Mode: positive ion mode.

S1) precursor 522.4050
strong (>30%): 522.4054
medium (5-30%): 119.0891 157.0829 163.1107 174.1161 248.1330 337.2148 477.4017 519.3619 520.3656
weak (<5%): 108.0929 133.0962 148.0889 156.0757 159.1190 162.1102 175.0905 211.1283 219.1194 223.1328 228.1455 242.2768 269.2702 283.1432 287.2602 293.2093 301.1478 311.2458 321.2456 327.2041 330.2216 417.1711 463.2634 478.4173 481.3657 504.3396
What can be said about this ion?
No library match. No formula scored well. Losses from the precursor: CO2 to 478.4173. Fragments with one fitting formula: 133.0962 C5H13N2O2+. RT 377 s.

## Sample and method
Organism: Homo sapiens
Instrument: maXis
Preparation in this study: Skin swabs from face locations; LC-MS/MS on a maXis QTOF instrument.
Material: facial skin swab
Time: day 14, 88 hours after use
Treatment: Colgate facial cleanser
Project: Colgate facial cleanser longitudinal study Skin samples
